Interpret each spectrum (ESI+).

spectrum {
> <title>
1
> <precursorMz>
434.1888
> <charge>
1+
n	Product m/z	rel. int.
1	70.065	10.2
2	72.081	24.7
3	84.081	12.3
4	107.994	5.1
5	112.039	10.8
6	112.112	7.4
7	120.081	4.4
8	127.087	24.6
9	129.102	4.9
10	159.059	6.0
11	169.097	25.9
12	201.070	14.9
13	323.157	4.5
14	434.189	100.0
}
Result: C17H32N5O4S2+; most likely C17H31N5O4S2 as [M+H]+. No structure assigned. Likely class: Carboxylic acids and derivatives. Estimated probability 0.84. Observed at 0.8 min.
Peaks:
- 70.065 C4H8N+
- 72.081 C4H10N+
- 84.081 C5H10N+
- 107.994 C2H6NS2+
- 112.039 C5H6NO2+
- 112.112 C7H14N+
- 120.081 C8H10N+
- 127.087 C6H11N2O+
- 129.102 C6H13N2O+
- 159.059 C6H11N2OS+
- 169.097 C8H13N2O2+
- 323.157 C12H27N4O2S2+
- 434.189 C17H32N5O4S2+ (precursor)

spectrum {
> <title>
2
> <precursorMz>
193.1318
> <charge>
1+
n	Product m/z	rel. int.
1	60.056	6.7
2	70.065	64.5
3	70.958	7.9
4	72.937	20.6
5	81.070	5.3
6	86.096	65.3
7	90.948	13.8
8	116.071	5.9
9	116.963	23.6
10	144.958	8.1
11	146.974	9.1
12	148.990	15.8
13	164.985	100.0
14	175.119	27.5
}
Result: Tentative composition C9H18N2NaO+. This ion alone may not settle the call. Much of the strong signal is not assigned to this ion. Observed at 1.0 min.

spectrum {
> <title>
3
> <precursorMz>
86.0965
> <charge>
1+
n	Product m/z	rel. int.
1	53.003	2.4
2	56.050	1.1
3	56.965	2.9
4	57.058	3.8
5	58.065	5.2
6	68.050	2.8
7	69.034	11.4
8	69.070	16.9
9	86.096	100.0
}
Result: C5H12N+; most likely C5H11N as [M+H]+. No structure assigned. Estimated probability 0.80. Observed at 1.0 min.
Structure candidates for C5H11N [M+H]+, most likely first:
- pentan-2-imine, CCCC(C)=N, p=0.11
- Piperidine, C1CCNCC1, p=0.10
- not listed, p=0.79
Peaks:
- 56.050 C3H6N+ (loss of C2H6)
- 58.065 C3H8N+ (loss of C2H4)
- 69.070 C5H9+ (loss of NH3)
- 86.096 C5H12N+ (precursor)

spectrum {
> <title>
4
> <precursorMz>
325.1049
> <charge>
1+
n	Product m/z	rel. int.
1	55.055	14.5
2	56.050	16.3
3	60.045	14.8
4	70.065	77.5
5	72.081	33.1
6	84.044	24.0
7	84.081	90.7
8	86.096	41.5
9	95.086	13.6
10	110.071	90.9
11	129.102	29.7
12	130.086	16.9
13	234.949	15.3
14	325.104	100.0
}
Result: Low-mass fragments fit 130.086 C6H12NO2+, 129.102 C6H13N2O+, 110.071 C5H8N3+, 95.086 C7H11+, 86.096 C5H12N+, 84.081 C5H10N+, 84.044 C4H6NO+, 72.081 C4H10N+, 70.065 C4H8N+, 60.045 C2H6NO+, 56.050 C3H6N+, 55.055 C4H7+. Possible markers: 110.071 (histidine immonium), 86.096 (leucine or isoleucine immonium), 84.081 (lysine or pipecolate immonium). Formula candidates: C15H13N6O3+ 0.11. Observed at 0.8 min.

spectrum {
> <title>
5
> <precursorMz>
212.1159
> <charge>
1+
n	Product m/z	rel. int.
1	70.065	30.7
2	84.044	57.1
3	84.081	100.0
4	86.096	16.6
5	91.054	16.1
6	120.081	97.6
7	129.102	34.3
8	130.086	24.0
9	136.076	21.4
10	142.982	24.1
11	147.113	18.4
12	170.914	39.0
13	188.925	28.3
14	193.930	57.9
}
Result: Low-mass fragments fit 147.113 C6H15N2O2+, 136.076 C8H10NO+, 129.102 C6H13N2O+, 120.081 C8H10N+, 91.054 C7H7+, 86.096 C5H12N+, 84.081 C5H10N+, 70.065 C4H8N+. Possible markers: 136.076 (tyrosine immonium), 120.081 (phenylalanine immonium), 91.054 (benzyl or tropylium). Observed at 0.9 min.

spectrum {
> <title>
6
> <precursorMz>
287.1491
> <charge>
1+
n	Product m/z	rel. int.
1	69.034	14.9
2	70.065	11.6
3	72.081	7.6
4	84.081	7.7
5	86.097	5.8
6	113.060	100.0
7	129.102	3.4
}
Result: Low-mass fragments fit 113.060 C6H9O2+, 86.097 C5H12N+, 84.081 C5H10N+, 72.081 C4H10N+, 70.065 C4H8N+, 69.034 C4H5O+. Formula candidates: C15H19N4O2+ 0.21. Observed at 1.1 min.

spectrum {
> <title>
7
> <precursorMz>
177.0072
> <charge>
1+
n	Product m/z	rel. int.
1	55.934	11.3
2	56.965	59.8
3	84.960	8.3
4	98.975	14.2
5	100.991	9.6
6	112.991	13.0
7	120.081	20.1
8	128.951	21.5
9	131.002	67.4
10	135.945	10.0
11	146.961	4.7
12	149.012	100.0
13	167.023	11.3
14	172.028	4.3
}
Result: Likely inorganic or metal-containing ion. Estimated probability 0.80. Observed at 1.2 min.

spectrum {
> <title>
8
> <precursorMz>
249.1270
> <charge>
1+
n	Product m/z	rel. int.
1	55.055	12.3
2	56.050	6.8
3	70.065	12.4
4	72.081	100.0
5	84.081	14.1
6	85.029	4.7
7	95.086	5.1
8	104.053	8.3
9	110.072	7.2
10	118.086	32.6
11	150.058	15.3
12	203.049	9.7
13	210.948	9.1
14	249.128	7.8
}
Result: Likely CSCCC(NC(=O)C(N)C(C)C)C(=O)O or a close isomer (C10H20N2O3S, [M+H]+). Likely class: Carboxylic acids and derivatives. Estimated probability 0.77. Observed at 1.0 min.
Structure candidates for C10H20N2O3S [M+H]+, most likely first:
- CSCCC(NC(=O)C(N)C(C)C)C(=O)O, p=0.77
- not listed, p=0.23
Peaks:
- 55.055 C4H7+
- 56.050 C3H6N+
- 70.065 C4H8N+
- 72.081 C4H10N+
- 84.081 C5H10N+
- 85.029 C4H5O2+
- 95.086 C7H11+
- 104.053 C4H10NS+
- 118.086 C5H12NO2+
- 150.058 C5H12NO2S+ (loss of C5H9NO)
- 249.128 C10H21N2O3S+ (precursor)

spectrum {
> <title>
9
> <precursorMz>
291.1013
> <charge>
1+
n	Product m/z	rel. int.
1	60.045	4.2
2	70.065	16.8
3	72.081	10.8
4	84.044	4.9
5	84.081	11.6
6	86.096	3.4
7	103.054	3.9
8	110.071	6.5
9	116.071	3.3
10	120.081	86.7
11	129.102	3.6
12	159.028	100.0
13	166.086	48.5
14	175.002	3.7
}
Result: Low-mass fragments fit 120.081 C8H10N+, 110.071 C5H8N3+, 84.081 C5H10N+, 72.081 C4H10N+, 70.065 C4H8N+. Possible markers: 120.081 (phenylalanine immonium), 70.065 (proline immonium). Observed at 0.7 min.

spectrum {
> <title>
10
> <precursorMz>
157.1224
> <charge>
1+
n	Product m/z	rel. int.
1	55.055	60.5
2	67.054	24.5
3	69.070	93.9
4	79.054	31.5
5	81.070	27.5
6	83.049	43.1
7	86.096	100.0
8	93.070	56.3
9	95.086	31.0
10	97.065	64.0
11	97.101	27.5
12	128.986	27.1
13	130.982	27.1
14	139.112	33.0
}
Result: Neutral losses: H2O to 139.112, C2H4O2 to 97.101. Low-mass fragments fit 139.112 C9H15O+, 97.101 C7H13+, 97.065 C6H9O+, 95.086 C7H11+, 86.096 C5H12N+, 83.049 C5H7O+, 81.070 C6H9+, 69.070 C5H9+, 67.054 C5H7+, 55.055 C4H7+. Possible markers: 86.096 (leucine or isoleucine immonium). Observed at 1.0 min.

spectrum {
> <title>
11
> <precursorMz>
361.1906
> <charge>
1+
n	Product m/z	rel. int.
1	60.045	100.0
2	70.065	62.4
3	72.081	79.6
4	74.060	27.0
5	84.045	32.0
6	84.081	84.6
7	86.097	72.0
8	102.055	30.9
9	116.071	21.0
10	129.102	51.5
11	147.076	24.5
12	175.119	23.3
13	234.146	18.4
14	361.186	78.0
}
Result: Tentative composition C14H26N5O6+. The selected precursor is its M+1 isotope peak. Estimated probability 0.51. Observed at 0.9 min.

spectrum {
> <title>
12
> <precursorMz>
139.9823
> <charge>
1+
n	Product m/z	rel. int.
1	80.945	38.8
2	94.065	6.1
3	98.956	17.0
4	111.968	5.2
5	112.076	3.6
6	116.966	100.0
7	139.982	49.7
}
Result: Likely inorganic or metal-containing ion. Estimated probability 0.80. Observed at 1.1 min.

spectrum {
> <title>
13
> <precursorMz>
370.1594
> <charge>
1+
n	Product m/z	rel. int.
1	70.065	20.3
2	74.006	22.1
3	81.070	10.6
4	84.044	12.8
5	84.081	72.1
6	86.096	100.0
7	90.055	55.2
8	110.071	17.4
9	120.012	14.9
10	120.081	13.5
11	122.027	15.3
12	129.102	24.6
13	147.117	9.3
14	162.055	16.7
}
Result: C14H25N3NaO7+; most likely C14H25N3O7 as [M+Na]+. No structure assigned. This ion alone may not settle the call. Estimated probability 0.72. Observed at 1.1 min.
Peaks:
- 70.065 C4H8N+
- 81.070 C6H9+
- 84.044 C4H6NO+
- 84.081 C5H10N+
- 86.096 C5H12N+
- 90.055 C3H8NO2+
- 110.071 C5H8N3+
- 120.081 C8H10N+
- 129.102 C6H13N2O+
- 147.117 C11H15+
- 162.055 C9H8NO2+

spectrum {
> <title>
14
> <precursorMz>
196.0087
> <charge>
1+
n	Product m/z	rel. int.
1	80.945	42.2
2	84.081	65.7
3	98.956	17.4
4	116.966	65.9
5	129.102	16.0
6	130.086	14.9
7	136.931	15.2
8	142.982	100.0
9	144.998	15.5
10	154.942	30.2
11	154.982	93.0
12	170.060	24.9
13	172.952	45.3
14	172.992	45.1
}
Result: Likely inorganic or metal-containing ion. A better scan would help confirm this. Estimated probability 0.78. Observed at 0.9 min.

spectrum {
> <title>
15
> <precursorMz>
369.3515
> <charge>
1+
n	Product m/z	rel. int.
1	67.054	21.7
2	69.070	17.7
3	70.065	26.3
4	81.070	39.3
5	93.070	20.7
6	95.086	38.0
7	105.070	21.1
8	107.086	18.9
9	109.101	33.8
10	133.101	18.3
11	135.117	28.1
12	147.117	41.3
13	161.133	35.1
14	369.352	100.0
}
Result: Low-mass fragments fit 161.133 C12H17+, 147.117 C11H15+, 135.117 C10H15+, 133.101 C10H13+, 109.101 C8H13+, 107.086 C8H11+, 105.070 C8H9+, 95.086 C7H11+, 93.070 C7H9+, 81.070 C6H9+, 70.065 C4H8N+, 69.070 C5H9+, 67.054 C5H7+. Possible markers: 70.065 (proline immonium). Observed at 1.0 min.

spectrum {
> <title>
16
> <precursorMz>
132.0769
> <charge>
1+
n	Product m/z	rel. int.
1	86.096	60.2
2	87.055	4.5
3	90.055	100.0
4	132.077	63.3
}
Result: Likely Creatine, CN(CC(=O)O)C(=N)N (C4H9N3O2, [M+H]+). Likely class: Carboxylic acids and derivatives. Estimated probability 0.88. Observed at 0.9 min.
Structure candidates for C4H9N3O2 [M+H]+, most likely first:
- Creatine, CN(CC(=O)O)C(=N)N, p=0.88
- not listed, p=0.12
Peaks:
- 87.055 C3H7N2O+ (loss of CH3NO)
- 90.055 C3H8NO2+ (loss of CH2N2)
- 132.077 C4H10N3O2+ (precursor)

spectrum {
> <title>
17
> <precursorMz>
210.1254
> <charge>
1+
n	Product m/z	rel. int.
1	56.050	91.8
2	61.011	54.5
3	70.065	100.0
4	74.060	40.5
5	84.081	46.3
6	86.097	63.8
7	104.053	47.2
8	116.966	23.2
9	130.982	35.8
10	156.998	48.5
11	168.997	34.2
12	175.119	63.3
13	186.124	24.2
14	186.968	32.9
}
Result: Low-mass fragments fit 86.097 C5H12N+, 84.081 C5H10N+, 74.060 C3H8NO+, 70.065 C4H8N+, 56.050 C3H6N+. Possible markers: 86.097 (leucine or isoleucine immonium), 84.081 (lysine or pipecolate immonium), 70.065 (proline immonium). Formula candidates: C8H21NO3P+ 0.19. Observed at 1.0 min.

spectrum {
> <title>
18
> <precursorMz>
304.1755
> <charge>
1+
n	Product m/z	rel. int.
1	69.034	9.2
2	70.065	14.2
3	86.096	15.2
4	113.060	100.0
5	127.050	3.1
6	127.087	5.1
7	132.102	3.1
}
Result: Likely C=C(C)C(=O)OCCOCCOCCOC(=O)C(=C)C (C14H22O6, [M+NH4]+). Likely class: Carboxylic acids and derivatives. Estimated probability 0.73. Observed at 1.1 min.
Structure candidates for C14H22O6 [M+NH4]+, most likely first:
- C=C(C)C(=O)OCCOCCOCCOC(=O)C(=C)C, p=0.73
- not listed, p=0.27
Peaks:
- 69.034 C4H5O+
- 113.060 C6H9O2+

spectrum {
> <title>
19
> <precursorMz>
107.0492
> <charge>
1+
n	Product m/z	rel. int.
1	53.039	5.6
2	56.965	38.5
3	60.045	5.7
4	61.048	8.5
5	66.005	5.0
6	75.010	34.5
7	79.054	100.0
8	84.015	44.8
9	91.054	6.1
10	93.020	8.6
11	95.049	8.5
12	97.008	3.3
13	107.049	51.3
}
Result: Ion formula C7H7O+; adduct and structure open. Observed at 0.8 min.

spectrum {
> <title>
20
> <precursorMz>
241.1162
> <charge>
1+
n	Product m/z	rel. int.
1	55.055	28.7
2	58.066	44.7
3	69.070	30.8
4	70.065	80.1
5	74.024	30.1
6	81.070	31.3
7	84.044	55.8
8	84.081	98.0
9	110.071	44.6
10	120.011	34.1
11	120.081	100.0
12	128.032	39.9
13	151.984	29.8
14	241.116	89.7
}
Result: C9H18N2NaO4+; most likely C9H18N2O4 as [M+Na]+. No structure assigned. Likely class: Carboxylic acids and derivatives. Estimated probability 0.88. Observed at 0.7 min.
Peaks:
- 55.055 C4H7+
- 58.066 C3H8N+
- 69.070 C5H9+
- 70.065 C4H8N+
- 74.024 C2H4NO2+
- 81.070 C6H9+
- 84.044 C4H6NO+
- 84.081 C5H10N+
- 120.081 C8H10N+
- 128.032 C3H7NNaO3+
- 241.116 C9H18N2NaO4+ (precursor)

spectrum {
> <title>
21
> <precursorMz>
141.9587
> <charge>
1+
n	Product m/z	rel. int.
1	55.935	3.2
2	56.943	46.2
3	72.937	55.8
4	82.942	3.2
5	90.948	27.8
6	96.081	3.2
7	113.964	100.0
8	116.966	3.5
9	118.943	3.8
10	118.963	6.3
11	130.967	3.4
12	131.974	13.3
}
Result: Likely inorganic or metal-containing ion. Estimated probability 0.80. Observed at 1.0 min.

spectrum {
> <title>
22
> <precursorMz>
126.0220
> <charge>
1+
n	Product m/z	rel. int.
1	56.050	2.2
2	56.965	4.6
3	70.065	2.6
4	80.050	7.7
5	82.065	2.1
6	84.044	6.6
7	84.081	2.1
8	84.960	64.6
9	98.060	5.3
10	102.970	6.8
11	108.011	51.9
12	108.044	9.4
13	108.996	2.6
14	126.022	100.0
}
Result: Taurine, NCCS(=O)(=O)O; C2H7NO3S, [M+H]+. No standard was run. Observed at 1.0 min.

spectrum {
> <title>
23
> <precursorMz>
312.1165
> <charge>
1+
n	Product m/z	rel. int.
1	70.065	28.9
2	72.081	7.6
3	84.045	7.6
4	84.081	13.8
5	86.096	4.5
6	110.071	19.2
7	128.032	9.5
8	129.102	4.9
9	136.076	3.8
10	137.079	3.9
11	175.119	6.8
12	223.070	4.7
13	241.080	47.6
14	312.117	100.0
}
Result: C11H19N3NaO6+; most likely C11H19N3O6 as [M+Na]+. No structure assigned. Estimated probability 0.88. Observed at 0.7 min.
Peaks:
- 70.065 C4H8N+
- 72.081 C4H10N+
- 84.045 C4H6NO+
- 84.081 C5H10N+
- 86.096 C5H12N+
- 110.071 C5H8N3+
- 128.032 C3H7NNaO3+
- 129.102 C6H13N2O+
- 136.076 C8H10NO+
- 223.070 C8H12N2NaO4+ (loss of C3H7NO2)
- 241.080 C8H14N2NaO5+ (loss of C3H5NO)
- 312.117 C11H19N3NaO6+ (precursor)

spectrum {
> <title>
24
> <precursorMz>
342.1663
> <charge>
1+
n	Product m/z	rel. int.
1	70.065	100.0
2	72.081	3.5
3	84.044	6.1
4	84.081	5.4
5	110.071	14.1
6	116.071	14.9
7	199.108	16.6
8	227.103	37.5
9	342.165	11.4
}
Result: Likely Pro-Glu-Pro, O=C(O)CCC(NC(=O)C1CCCN1)C(=O)N1CCCC1C(=O)O or a close isomer (C15H23N3O6, [M+H]+). Likely class: Polypeptides. Estimated probability 0.73. Observed at 0.9 min.
Structure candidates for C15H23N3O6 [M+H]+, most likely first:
- Pro-Glu-Pro, O=C(O)CCC(NC(=O)C1CCCN1)C(=O)N1CCCC1C(=O)O, p=0.73
- not listed, p=0.27
Peaks:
- 70.065 C4H8N+
- 84.044 C4H6NO+
- 84.081 C5H10N+
- 110.071 C5H8N3+
- 116.071 C5H10NO2+
- 199.108 C9H15N2O3+
- 227.103 C10H15N2O4+
- 342.165 C15H24N3O6+ (precursor)

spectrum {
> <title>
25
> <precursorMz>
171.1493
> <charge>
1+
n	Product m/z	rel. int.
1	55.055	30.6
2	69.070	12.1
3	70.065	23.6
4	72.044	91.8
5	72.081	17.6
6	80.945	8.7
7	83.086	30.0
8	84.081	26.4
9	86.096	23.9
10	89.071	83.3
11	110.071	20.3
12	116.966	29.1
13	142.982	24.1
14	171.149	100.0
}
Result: C9H19N2O+; most likely C9H18N2O as [M+H]+. No structure assigned. Estimated probability 0.84. Observed at 1.2 min.
Structure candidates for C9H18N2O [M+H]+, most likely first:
- 3-Cyclohexyl-1,1-dimethylurea, CN(C)C(=O)NC1CCCCC1, p=0.26
- [(E)-hex-2-enyl] N,N-dimethylcarbamimidate, CCCC=CCOC(=N)N(C)C, p=0.05
- not listed, p=0.69
Peaks:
- 55.055 C4H7+
- 69.070 C5H9+
- 70.065 C4H8N+
- 72.044 C3H6NO+ (loss of C6H13N)
- 72.081 C4H10N+ (loss of C5H9NO)
- 83.086 C6H11+ (loss of C3H8N2O)
- 84.081 C5H10N+ (loss of C4H9NO)
- 86.096 C5H12N+ (loss of C4H7NO)
- 89.071 C3H9N2O+ (loss of C6H10)
- 171.149 C9H19N2O+ (precursor)

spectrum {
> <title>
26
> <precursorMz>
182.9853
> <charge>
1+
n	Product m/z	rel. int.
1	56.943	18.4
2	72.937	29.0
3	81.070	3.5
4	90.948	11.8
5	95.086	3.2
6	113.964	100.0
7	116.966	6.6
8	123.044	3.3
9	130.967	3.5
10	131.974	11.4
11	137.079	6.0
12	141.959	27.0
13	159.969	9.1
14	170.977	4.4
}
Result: Likely inorganic or metal-containing ion. Estimated probability 0.80. Observed at 1.1 min.

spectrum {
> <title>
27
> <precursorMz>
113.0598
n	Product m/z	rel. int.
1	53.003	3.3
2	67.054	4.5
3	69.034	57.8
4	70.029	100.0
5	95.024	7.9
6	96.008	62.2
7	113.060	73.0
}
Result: Ion formula C6H9O2+; adduct and structure open. Possibly formed in the source. Observed at 1.1 min.

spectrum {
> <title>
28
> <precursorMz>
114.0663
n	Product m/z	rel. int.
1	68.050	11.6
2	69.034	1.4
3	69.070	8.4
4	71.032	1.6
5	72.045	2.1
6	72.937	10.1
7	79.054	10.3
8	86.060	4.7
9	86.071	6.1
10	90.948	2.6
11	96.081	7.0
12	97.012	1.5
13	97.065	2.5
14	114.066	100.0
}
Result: Ion formula C4H8N3O+; adduct and structure open. Observed at 0.9 min.

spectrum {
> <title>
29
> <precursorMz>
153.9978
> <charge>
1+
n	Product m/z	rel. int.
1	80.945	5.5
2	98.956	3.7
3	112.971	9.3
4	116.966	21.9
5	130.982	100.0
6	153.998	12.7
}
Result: Likely inorganic or metal-containing ion. Estimated probability 0.80. Observed at 1.0 min.

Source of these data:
Organism: Mus musculus
Mass spectrometer: Q Exactive
Study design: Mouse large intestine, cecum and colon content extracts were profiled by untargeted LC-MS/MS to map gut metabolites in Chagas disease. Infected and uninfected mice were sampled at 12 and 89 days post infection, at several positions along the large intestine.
Sample metadata: treatment: uninfected control; material: large intestine tissue; health: healthy; setting: 7.5 cm from anus; time: 89 days post infection; method: reverse phase C8, positive ESI, Q Exactive Plus, ddMS2
Data set: Mice GIMap Large-Intestine Positive
Repository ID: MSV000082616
